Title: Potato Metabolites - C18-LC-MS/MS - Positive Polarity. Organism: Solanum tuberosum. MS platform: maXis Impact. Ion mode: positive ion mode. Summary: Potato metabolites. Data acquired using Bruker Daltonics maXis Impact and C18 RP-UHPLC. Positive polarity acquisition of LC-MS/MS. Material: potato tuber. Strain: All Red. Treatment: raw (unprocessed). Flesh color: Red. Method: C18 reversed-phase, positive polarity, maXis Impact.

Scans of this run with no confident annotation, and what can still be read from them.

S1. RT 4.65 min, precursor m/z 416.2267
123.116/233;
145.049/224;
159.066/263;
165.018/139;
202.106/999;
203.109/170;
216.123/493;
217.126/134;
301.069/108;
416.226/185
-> Likely formula C20H33NO8 ([M+H]+, ion C20H34NO8+). This scan alone may not settle the call. (p = 0.76).
Structure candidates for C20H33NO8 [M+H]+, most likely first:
- COC(=O)CCC(=O)OC1CC(C)(C)N(CCOC(=O)CCC(=O)O)C(C)(C)C1 (in silico), p=13%
- none of these, p=87%
Fragment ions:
- m/z 123.116 C9H15+
- m/z 145.049 C6H9O4+
- m/z 159.066 C7H11O4+
- m/z 165.018 C8H5O4+
- m/z 202.106 C9H16NO4+
- m/z 216.123 C10H18NO4+
- m/z 416.226 C20H34NO8+ precursor

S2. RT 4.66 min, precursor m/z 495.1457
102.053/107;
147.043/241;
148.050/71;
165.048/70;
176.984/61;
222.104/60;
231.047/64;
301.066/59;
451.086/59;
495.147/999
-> Ion formula probably C21H28NaO12+.

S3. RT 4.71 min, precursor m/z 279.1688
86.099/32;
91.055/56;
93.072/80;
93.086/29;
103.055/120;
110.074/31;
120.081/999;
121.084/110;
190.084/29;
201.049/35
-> Tentatively H-Ile-Phe, CCC(C)C(N)C(=O)NC(Cc1ccccc1)C(=O)O or a related isomer (C15H22N2O3, [M+H]+). Class: Carboxylic acids and derivatives. This scan alone may not settle the call. (p = 0.52).
Structure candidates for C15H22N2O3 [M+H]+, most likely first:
- H-Phe-Leu-OH, CC(C)CC(NC(=O)C(N)Cc1ccccc1)C(=O)O, p=4%
- H-Ile-Phe, CCC(C)C(N)C(=O)NC(Cc1ccccc1)C(=O)O, p=3%
- H-Leu-Phe-OH, CC(C)CC(N)C(=O)NC(Cc1ccccc1)C(=O)O, p=3%
- none of these, p=90%
Fragment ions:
- m/z 91.055 C7H7+
- m/z 103.055 C8H7+
- m/z 120.081 C8H10N+

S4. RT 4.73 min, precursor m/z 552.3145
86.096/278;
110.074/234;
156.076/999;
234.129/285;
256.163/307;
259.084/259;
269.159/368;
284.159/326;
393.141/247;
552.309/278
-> Likely formula C25H41N7O7 ([M+H]+, ion C25H42N7O7+). Class: Polypeptides. This scan alone may not settle the call. (p = 0.89).
Fragment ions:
- m/z 86.096 C5H12N+
- m/z 156.076 C6H10N3O2+
- m/z 256.163 C10H20N6O2+•
- m/z 393.141 C17H21N4O7+
- m/z 552.309 C25H42N7O7+ precursor

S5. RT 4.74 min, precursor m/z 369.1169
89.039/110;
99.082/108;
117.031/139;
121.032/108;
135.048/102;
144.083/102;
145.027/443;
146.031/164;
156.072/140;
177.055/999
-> Tentatively 3-O-Feruloylquinic acid, COc1cc(C=CC(=O)OC2CC(O)(C(=O)O)CC(O)C2O)ccc1O or a related isomer (C17H20O9, [M+H]+).

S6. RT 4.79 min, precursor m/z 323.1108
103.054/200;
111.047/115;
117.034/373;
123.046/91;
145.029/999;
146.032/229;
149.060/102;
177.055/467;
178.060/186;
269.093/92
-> Likely formula C16H18O7 ([M+H]+, ion C16H19O7+). (p = 0.79).
Fragment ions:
- m/z 103.054 C8H7+
- m/z 145.029 C9H5O2+
- m/z 149.060 C9H9O2+
- m/z 177.055 C10H9O3+

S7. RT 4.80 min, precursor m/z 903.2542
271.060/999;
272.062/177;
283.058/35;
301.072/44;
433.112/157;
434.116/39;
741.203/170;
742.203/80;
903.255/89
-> Likely formula C42H47O22 ([M]+, ion C42H47O22+). Class: Flavonoids. (p = 0.92).
Structure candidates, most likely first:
- O=C(C=Cc1ccc(O)cc1)OCC1OC(Oc2cc3c(OC4OC(CO)C(O)C(O)C4O)cc(=O)cc-3oc2-c2ccc(O)cc2)C(OC2OC(CO)C(O)C(O)C2O)C(O)C1O as [M+H]+, p=5%
- O=C(C=Cc1ccc(O)cc1)OCC1OC(OC2C(Oc3cc4c(OC5OC(CO)C(O)C(O)C5O)cc(O)cc4[o+]c3-c3ccc(O)cc3)OC(CO)C(O)C2O)C(O)C(O)C1O as [M]+, p=5%
- none of these, p=90%
Fragment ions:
- m/z 271.060 C15H11O5+
- m/z 301.072 C16H13O6+
- m/z 433.112 C21H21O10+
- m/z 741.203 C36H37O17+
- m/z 903.255 C42H47O22+ precursor

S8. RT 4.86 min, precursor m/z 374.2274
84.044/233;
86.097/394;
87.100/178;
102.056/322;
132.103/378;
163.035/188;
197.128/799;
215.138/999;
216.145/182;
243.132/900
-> Ion formula probably C17H32N3O6+. (p = 0.79).
Structure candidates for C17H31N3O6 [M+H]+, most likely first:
- Glu-Ile-Leu, CCC(C)C(NC(=O)C(N)CCC(=O)O)C(=O)NC(CC(C)C)C(=O)O, p=7%
- Leu-Glu-Leu, CC(C)CC(N)C(=O)NC(CCC(=O)O)C(=O)NC(CC(C)C)C(=O)O, p=6%
- Glu-Leu-Ile, CCC(C)C(NC(=O)C(CC(C)C)NC(=O)C(N)CCC(=O)O)C(=O)O, p=5%
- Leu-Glu-Ile, CCC(C)C(NC(=O)C(CCC(=O)O)NC(=O)C(N)CC(C)C)C(=O)O, p=5%
- none of these, p=77%
Fragment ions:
- m/z 84.044 C4H6NO+
- m/z 163.035 C4H7N2O5+
- m/z 197.128 C10H17N2O2+
- m/z 215.138 C10H19N2O3+
- m/z 243.132 C11H19N2O4+

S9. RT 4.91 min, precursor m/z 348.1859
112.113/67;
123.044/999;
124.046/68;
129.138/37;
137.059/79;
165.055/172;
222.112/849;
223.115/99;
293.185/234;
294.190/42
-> Fragments with one fitting formula: 123.044 C7H7O2+, 112.113 C7H14N+. Formula: undetermined. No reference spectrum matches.

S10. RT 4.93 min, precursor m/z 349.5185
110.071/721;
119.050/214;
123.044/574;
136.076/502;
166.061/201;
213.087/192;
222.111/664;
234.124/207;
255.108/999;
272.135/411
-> Fragments with one fitting formula: 136.076 C8H10NO+, 123.044 C7H7O2+. Formula: undetermined. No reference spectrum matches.

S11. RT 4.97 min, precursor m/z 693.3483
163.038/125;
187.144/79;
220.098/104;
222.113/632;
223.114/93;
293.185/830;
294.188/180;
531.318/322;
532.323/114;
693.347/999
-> Likely O=C(C=Cc1ccc(O)c(O)c1)NCCCN(CCCCNCCCNC(=O)CCc1ccc(O)c(O)c1)C(=O)CCc1ccc(O)c(O)c1 (C37H48N4O9, [M+H]+). Class: Phenols. (p = 0.72).
Structure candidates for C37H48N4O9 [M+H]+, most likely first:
- O=C(C=Cc1ccc(O)c(O)c1)NCCCN(CCCCNCCCNC(=O)CCc1ccc(O)c(O)c1)C(=O)CCc1ccc(O)c(O)c1, p=72%
- none of these, p=28%
Fragment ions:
- m/z 163.038 C9H7O3+ caffeoyl acylium
- m/z 187.144 C9H19N2O2+
- m/z 220.098 C15H12N2+•
- m/z 222.113 C12H16NO3+
- m/z 293.185 C16H25N2O3+ from *CCCCNCCCNC(=O)CCc1ccc(O)c(O)c1
- m/z 693.347 C37H49N4O9+ precursor

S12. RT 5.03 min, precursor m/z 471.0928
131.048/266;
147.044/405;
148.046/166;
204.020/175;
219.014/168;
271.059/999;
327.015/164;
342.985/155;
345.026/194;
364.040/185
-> Formula: undetermined. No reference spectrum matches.

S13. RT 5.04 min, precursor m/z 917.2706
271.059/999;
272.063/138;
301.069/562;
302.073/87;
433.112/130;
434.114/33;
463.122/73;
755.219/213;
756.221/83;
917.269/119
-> Ion formula probably C43H49O22+. Class: Flavonoids. (p = 0.86).
Fragment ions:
- m/z 271.059 C15H11O5+
- m/z 301.069 C16H13O6+
- m/z 433.112 C21H21O10+
- m/z 463.122 C22H23O11+
- m/z 755.219 C37H39O17+
- m/z 917.269 C43H49O22+ precursor

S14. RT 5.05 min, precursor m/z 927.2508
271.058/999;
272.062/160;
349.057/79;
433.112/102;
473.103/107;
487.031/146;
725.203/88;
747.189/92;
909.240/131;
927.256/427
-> Ion formula probably C42H48NaO22+. This ion alone may not settle the call. (p = 0.73).
Fragment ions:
- m/z 349.057 C16H13O9+
- m/z 433.112 C21H21O10+
- m/z 747.189 C36H36NaO16+
- m/z 909.240 C42H46NaO21+
- m/z 927.256 C42H48NaO22+ precursor

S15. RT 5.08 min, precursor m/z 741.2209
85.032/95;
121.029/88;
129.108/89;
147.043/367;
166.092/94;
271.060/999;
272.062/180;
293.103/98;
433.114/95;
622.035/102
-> Likely formula C33H40O19 ([M+H]+, ion C33H41O19+). Class: Flavonoids. (p = 0.71).
Fragment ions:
- m/z 121.029 C7H5O2+
- m/z 147.043 C9H7O2+
- m/z 271.060 C15H11O5+
- m/z 433.114 C21H21O10+
